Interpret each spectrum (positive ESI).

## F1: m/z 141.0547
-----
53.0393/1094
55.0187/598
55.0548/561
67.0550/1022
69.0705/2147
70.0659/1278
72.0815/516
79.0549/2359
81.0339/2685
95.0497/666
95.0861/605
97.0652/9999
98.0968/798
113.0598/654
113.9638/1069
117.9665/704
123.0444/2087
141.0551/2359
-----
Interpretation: Precursor loses H2O to 123.0444, CO2 to 97.0652, C2H4O2 to 81.0339, C2H2O3 to 67.0550. Low-mass fragments fit 123.0444 C7H7O2+, 113.0598 C6H9O2+, 97.0652 C6H9O+, 95.0497 C6H7O+, 81.0339 C5H5O+, 79.0549 C6H7+. No confident formula. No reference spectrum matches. Retention time: 2.9 min.

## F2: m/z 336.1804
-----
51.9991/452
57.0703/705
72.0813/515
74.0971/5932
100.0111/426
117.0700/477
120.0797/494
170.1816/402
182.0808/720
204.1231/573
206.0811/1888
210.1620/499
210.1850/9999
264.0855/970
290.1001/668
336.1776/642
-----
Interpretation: Low-mass fragments fit 72.0813 C4H10N+, 57.0703 C4H9+. No confident formula. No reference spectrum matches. Retention time: 3.0 min.

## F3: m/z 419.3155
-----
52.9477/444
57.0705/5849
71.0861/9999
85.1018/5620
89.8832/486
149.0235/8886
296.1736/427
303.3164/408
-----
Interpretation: C26H43O4+; most likely C26H42O4 as [M+H]+. No structure assigned. Likely class: Benzene and substituted derivatives. Retention time: 3.0 min.
Peak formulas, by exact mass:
- 149.0235 C8H5O3+
- 85.1018 C6H13+
- 71.0861 C5H11+
- 57.0705 C4H9+
Candidates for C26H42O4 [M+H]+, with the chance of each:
- Diisononyl phthalate, CC(C)CCCCCCOC(=O)c1ccccc1C(=O)OCCCCCCC(C)C: 0.30
- Bis(3,5,5-trimethylhexyl) phthalate, CC(CCOC(=O)c1ccccc1C(=O)OCCC(C)CC(C)(C)C)CC(C)(C)C: 0.05
- bis(2,4-dimethylheptyl) benzene-1,2-dicarboxylate, CCCC(C)CC(C)COC(=O)c1ccccc1C(=O)OCC(C)CC(C)CCC: 0.03
- something else: 0.62

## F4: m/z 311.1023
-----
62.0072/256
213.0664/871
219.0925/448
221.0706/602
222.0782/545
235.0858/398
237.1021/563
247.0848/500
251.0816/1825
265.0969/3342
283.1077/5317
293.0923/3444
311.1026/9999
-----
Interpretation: C17H15N2O4+; most likely C17H14N2O4 as [M+H]+. No structure assigned. Retention time: 3.0 min.
Peak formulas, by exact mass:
- 311.1026 precursor
- 293.0923 C17H13N2O3+
- 283.1077 C16H15N2O3+
- 265.0969 C16H13N2O2+
- 251.0816 C15H11N2O2+
- 237.1021 C15H13N2O+
- 222.0782 C14H10N2O+•
- 221.0706 C14H9N2O+
- 219.0925 C15H11N2+
- 213.0664 C12H9N2O2+

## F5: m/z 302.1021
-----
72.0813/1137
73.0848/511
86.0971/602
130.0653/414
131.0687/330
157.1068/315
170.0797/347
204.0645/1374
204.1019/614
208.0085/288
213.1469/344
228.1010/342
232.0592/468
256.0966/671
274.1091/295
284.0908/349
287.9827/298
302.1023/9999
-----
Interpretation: Ion formula C16H16NO5+; adduct and structure open. This ion alone may not settle the call. Retention time: 3.1 min.

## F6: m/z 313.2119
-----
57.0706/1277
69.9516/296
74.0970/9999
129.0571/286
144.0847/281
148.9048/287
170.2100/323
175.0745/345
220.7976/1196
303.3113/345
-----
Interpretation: Ion formula probably C16H29N2O4+. A better scan would help confirm this. Retention time: 3.1 min.
Peak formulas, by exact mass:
- 74.0970 C4H12N+
- 57.0706 C4H9+

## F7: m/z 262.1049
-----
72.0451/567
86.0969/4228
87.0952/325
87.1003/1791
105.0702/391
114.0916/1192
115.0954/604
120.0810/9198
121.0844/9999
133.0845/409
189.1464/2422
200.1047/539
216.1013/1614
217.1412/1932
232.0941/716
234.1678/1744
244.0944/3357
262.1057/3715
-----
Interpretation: C12H17NNaO4+; most likely C12H17NO4 as [M+Na]+. No structure assigned. Retention time: 3.1 min.

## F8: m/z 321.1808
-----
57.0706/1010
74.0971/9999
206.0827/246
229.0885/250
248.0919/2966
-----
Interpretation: C17H25N2O4+; most likely C17H24N2O4 as [M+H]+. No structure assigned. Retention time: 3.2 min.
Peak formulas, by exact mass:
- 248.0919 C13H14NO4+
- 74.0971 C4H12N+
- 57.0706 C4H9+

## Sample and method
Organisms in the study include: Botrytis cinerea, Bacillus subtilis
Mass spectrometer: Q Exactive HF
Study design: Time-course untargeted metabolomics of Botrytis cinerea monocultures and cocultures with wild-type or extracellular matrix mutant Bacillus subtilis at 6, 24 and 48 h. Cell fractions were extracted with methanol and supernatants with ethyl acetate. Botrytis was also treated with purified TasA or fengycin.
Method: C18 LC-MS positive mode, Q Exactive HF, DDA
Title: Botrytis-Bacillus - Interaction
Keywords: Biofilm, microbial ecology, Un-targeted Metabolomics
